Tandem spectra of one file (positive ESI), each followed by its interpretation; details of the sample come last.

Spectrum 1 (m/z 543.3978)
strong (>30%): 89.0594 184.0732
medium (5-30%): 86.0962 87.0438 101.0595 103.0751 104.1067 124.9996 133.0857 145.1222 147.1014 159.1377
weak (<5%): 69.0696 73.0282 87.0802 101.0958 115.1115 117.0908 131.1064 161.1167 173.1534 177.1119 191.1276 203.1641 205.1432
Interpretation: Likely multiply charged ion. Another ion of the same compound would help confirm this. The spectrum may be mixed. Eluted at 601 s. Collision energy 35.

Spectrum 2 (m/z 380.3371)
strong (>30%): 89.0594 133.0855 195.1223 [C8H19O5+] 277.1038 335.2787 [C18H39O5+ loss of C2H7N]
medium (5-30%): 57.0389 57.0697 [C4H9+] 68.9811 71.0852 [C5H11+] 85.1008 [C6H13+] 97.0644 [C6H9O+] 109.1009 [C8H13+] 116.8490 123.0803 [C8H11O+] 135.8569 151.0960 [C6H15O4+] 157.0310 184.0744 248.0661 253.1043 336.2808 350.1570 380.3355 [precursor]
Interpretation: Likely 3,6,9,12-Tetraoxatetracosan-1-ol, CCCCCCCCCCCCOCCOCCOCCOCCO or a close isomer (C20H42O5, [M+NH4]+). Class: Organooxygen compounds. Eluted at 605 s. Collision energy 35.
Possible structures for C20H42O5 [M+NH4]+ (probability): 0.74 3,6,9,12-Tetraoxatetracosan-1-ol, CCCCCCCCCCCCOCCOCCOCCOCCO; 0.26 other

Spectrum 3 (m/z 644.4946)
strong (>30%): 89.0593 [C4H9O2+] 103.0750 [C5H11O2+] 159.1375 [C9H19O2+]
medium (5-30%): 83.0852 [C6H11+] 87.0437 [C4H7O2+] 87.0801 [C5H11O+] 101.0593 [C5H9O2+] 101.0956 [C6H13O+] 115.1113 [C7H15O+] 117.0907 [C6H13O2+] 131.1063 [C7H15O2+] 133.0854 [C6H13O3+] 145.1220 [C8H17O2+] 147.1012 [C7H15O3+] 161.1168 [C8H17O3+] 173.1534 [C10H21O2+] 203.1635 [C11H23O3+] 217.1794 [C12H25O3+] 644.4921 [precursor]
weak (<5%): 86.9231 108.1428 129.0904 [C7H13O2+] 197.1173 [C11H17O3+] 456.9560
Interpretation: Likely formula C32H66O11 ([M+NH4]+, ion C32H70NO11+). Class: Organooxygen compounds. Eluted at 600 s. Collision energy 35.

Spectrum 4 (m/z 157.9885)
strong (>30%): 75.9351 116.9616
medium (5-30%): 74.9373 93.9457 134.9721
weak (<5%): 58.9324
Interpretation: Likely inorganic or metal-containing ion. Eluted at 607 s. Collision energy 35.

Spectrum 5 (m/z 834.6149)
strong (>30%): 89.0594 [C4H9O2+] 101.0958 [C6H13O+] 103.0750 [C5H11O2+] 145.1220 [C8H17O2+] 159.1376 [C9H19O2+] 203.1638 [C11H23O3+]
medium (5-30%): 73.0282 [C3H5O2+] 83.0853 [C6H11+] 87.0438 [C4H7O2+] 87.0801 [C5H11O+] 101.0594 [C5H9O2+] 115.1114 [C7H15O+] 117.0907 [C6H13O2+] 131.1063 [C7H15O2+] 133.0856 [C6H13O3+] 147.1012 [C7H15O3+] 161.1169 [C8H17O3+] 175.1327 [C9H19O3+] 184.0730 [C9H12O4+•] 189.1482 [C10H21O3+] 205.1429 [C10H21O4+] 217.1794 [C12H25O3+] 221.1744 [C11H25O4+] 834.6129 [precursor]
weak (<5%): 73.0645 86.0961 124.9994 129.0906 191.1278 [C9H19O4+] 207.1587 219.1588 247.1901 249.1693 263.1847 265.2000 323.2419
Interpretation: Ion formula probably C41H88NO15+. The call may need more than this one scan. Eluted at 598 s. Collision energy 35.
Possible structures for C41H84O15 [M+NH4]+ (probability): 0.17 CCCCCCCCCCCCCOCCOCCOCCOCCOCCOCCOCCOCCOCCOCCOCCOCCOCCOCCO; 0.04 CC(C)CCCCCCCCCCOCCOCCOCCOCCOCCOCCOCCOCCOCCOCCOCCOCCOCCOCCO; 0.79 other

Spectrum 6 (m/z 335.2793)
strong (>30%): 57.0697 [C4H9+] 89.0594
medium (5-30%): 71.0853 [C5H11+] 85.1009 [C6H13+] 133.0856 195.1223 [C8H19O5+]
weak (<5%): 55.0541 73.0646 83.0852 107.0700 118.8732 130.0860 151.0960 [C6H15O4+] 177.1117 198.8841 232.8895 288.8794 335.2787 [precursor]
Interpretation: [M+H]+ of C18H38O5; a weak lead is 2-[2-[2-(2-decoxyethoxy)ethoxy]ethoxy]ethanol, CCCCCCCCCCOCCOCCOCCOCCO or something close to it. Class: Organooxygen compounds. Eluted at 603 s. Collision energy 35.
Possible structures for C18H38O5 [M+H]+ (probability): 0.40 2-[2-[2-(2-decoxyethoxy)ethoxy]ethoxy]ethanol, CCCCCCCCCCOCCOCCOCCOCCO; 0.60 other

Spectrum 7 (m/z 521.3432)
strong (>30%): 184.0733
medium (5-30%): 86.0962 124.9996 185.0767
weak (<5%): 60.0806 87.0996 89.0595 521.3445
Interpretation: Likely the lipid LPC 18:2 (C26H50NO7P, [M+H]+). The selected precursor is its M+1 isotope peak. Eluted at 607 s. Collision energy 35.

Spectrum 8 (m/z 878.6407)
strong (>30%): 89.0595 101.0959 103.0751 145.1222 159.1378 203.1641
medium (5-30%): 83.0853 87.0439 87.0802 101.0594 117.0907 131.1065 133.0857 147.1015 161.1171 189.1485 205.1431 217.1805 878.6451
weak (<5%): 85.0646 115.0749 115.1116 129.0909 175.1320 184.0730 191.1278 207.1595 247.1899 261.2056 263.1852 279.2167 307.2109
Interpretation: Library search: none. No formula scored well. Low-mass fragments fit 161.1171 C8H17O3+, 159.1378 C9H19O2+, 147.1015 C7H15O3+, 145.1222 C8H17O2+, 133.0857 C6H13O3+, 131.1065 C7H15O2+, 117.0907 C6H13O2+, 103.0751 C5H11O2+, 101.0959 C6H13O+, 101.0594 C5H9O2+, 89.0595 C4H9O2+, 87.0802 C5H11O+, 87.0439 C4H7O2+, 83.0853 C6H11+. Possible markers: 89.0595 (polyethylene glycol unit). Eluted at 595 s. Collision energy 35.

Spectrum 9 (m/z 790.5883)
strong (>30%): 89.0595 [C4H9O2+] 101.0959 [C6H13O+] 103.0752 [C5H11O2+] 145.1222 [C8H17O2+] 159.1378 [C9H19O2+] 203.1640 [C11H23O3+]
medium (5-30%): 83.0854 [C6H11+] 87.0439 [C4H7O2+] 87.0803 [C5H11O+] 101.0596 [C5H9O2+] 115.1115 [C7H15O+] 117.0909 [C6H13O2+] 131.1065 [C7H15O2+] 133.0859 [C6H13O3+] 147.1015 [C7H15O3+] 161.1171 [C8H17O3+] 184.0732 [C9H12O4+•] 189.1484 [C10H21O3+] 217.1798 [C12H25O3+] 790.5879 [precursor]
weak (<5%): 73.0283 [C3H5O2+] 73.0647 [C4H9O+] 81.0699 86.0963 129.0909 143.1064 173.1536 175.1326 [C9H19O3+] 191.1276 [C9H19O4+] 205.1431 [C10H21O4+] 219.1590 221.1747 261.2061 263.1849 [C13H27O5+] 265.2007 321.2278
Interpretation: Ion formula probably C39H84NO14+. The call may need more than this one scan. Eluted at 602 s. Collision energy 35.
Possible structures for C39H80O14 [M+NH4]+ (probability): 0.19 CCCCCCCCCCCCCOCCOCCOCCOCCOCCOCCOCCOCCOCCOCCOCCOCCOCCO; 0.03 CC(C)CCCCCCCCCCOCCOCCOCCOCCOCCOCCOCCOCCOCCOCCOCCOCCOCCO; 0.78 other

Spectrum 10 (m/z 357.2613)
strong (>30%): 357.2606 [precursor]
weak (<5%): 55.0540 [C4H7+] 57.0696 [C4H9+] 81.0699 [C6H9+] 83.0853 [C6H11+] 93.0696 [C7H9+] 95.0854 [C7H11+] 97.0645 [C6H9O+] 116.9617 121.1011 [C9H13+] 135.1163 [C10H15+]
Interpretation: Composition C18H38NaO5+; not identified further. Class: Organooxygen compounds. Another ion of the same compound would help confirm this. Eluted at 604 s. Collision energy 35.

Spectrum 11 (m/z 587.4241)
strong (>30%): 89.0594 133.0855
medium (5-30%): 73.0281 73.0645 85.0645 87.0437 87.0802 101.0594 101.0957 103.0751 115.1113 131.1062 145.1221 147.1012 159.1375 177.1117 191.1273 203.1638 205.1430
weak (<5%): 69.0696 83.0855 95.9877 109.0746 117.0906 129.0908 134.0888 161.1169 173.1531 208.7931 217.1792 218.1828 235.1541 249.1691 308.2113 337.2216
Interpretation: Likely multiply charged ion. Another ion of the same compound would help confirm this. The spectrum may be mixed. Eluted at 596 s. Collision energy 35.

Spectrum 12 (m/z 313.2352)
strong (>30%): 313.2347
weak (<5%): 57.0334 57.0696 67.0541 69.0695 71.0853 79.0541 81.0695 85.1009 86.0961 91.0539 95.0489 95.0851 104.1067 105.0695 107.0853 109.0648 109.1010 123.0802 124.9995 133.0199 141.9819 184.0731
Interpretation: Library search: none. No formula scored well. Low-mass fragments fit 123.0802 C8H11O+, 109.1010 C8H13+, 109.0648 C7H9O+, 107.0853 C8H11+, 105.0695 C8H9+, 104.1067 C5H14NO+, 95.0851 C7H11+, 95.0489 C6H7O+, 91.0539 C7H7+, 86.0961 C5H12N+, 85.1009 C6H13+, 81.0695 C6H9+, 79.0541 C6H7+, 71.0853 C5H11+, 69.0695 C5H9+, 67.0541 C5H7+, 57.0696 C4H9+, 57.0334 C3H5O+. Possible markers: 104.1067 (choline), 91.0539 (benzyl or tropylium). Eluted at 604 s. Collision energy 35.

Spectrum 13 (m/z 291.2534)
strong (>30%): 57.0697 [C4H9+] 71.0854 [C5H11+] 89.0596
medium (5-30%): 85.1010 [C6H13+] 133.0858 151.0965 [C6H15O4+]
weak (<5%): 83.0854 107.0702
Interpretation: [M+H]+ of C16H34O4; a weak lead is 2-[2-(2-decoxyethoxy)ethoxy]ethanol, CCCCCCCCCCOCCOCCOCCO or something close to it. Class: Organooxygen compounds. Eluted at 603 s. Collision energy 35.
Possible structures for C16H34O4 [M+H]+ (probability): 0.46 2-[2-(2-decoxyethoxy)ethoxy]ethanol, CCCCCCCCCCOCCOCCOCCO; 0.04 2-[2-(2-decan-2-yloxyethoxy)ethoxy]ethanol, CCCCCCCCC(C)OCCOCCOCCO; 0.50 other

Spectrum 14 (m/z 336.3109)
strong (>30%): 57.0697 [C4H9+] 89.0594
medium (5-30%): 58.0730 71.0853 [C5H11+] 72.0886 85.1009 [C6H13+] 86.1043 90.0627 133.0854 134.0889 151.0960 [C6H15O4+] 195.1224 196.1256
weak (<5%): 69.0696 73.0646 [C4H9O+] 107.0700 119.8712 152.0999 171.8875 178.1153 199.8820 214.8932
Interpretation: Likely Triethylene Glycol Monododecyl Ether, CCCCCCCCCCCCOCCOCCOCCO or a close isomer (C18H38O4, [M+NH4]+). Class: Organooxygen compounds. Eluted at 604 s. Collision energy 35.
Possible structures for C18H38O4 [M+NH4]+ (probability): 0.75 Triethylene Glycol Monododecyl Ether, CCCCCCCCCCCCOCCOCCOCCO; 0.25 other

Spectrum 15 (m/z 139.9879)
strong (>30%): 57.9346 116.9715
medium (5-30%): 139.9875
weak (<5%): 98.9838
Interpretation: Likely inorganic or metal-containing ion. Eluted at 602 s. Collision energy 35.

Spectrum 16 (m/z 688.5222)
strong (>30%): 89.0595 [C4H9O2+] 103.0751 [C5H11O2+] 145.1222 [C8H17O2+] 159.1378 [C9H19O2+] 203.1641 [C11H23O3+]
medium (5-30%): 69.0696 [C5H9+] 83.0853 [C6H11+] 87.0438 [C4H7O2+] 87.0802 [C5H11O+] 101.0595 [C5H9O2+] 101.0959 [C6H13O+] 115.0751 [C6H11O2+] 115.1115 [C7H15O+] 117.0908 [C6H13O2+] 131.1065 [C7H15O2+] 133.0858 [C6H13O3+] 147.1016 [C7H15O3+] 161.1171 [C8H17O3+] 173.1536 [C10H21O2+] 175.1326 [C9H19O3+] 184.0733 189.1484 [C10H21O3+] 205.1436 [C10H21O4+] 217.1800 [C12H25O3+] 688.5226 [precursor]
weak (<5%): 73.0283 [C3H5O2+] 73.0647 85.0645 97.0646 129.0910 143.1067 177.1120 191.1275 [C9H19O4+] 219.1587 [C11H23O4+] 221.1743 652.9644
Interpretation: [M+NH4]+ of C34H70O12; a weak lead is CCCCCCCCOCCOCCOCCOCCOCCOCCOCCOCCOCCOCCOCCOCCCC or something close to it. Class: Organooxygen compounds. Eluted at 595 s. Collision energy 35.

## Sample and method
Sample origin: Homo sapiens
Acquired on: Thermo Orbitrap Fusion Lumos Tribrid
Material: bone marrow serum
Treatment: CD19 CAR T cell therapy
Method: reversed-phase positive
Clinical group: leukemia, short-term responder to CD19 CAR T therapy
Time: day 28 after CAR T infusion
This injection: outcome: Short term responders
Data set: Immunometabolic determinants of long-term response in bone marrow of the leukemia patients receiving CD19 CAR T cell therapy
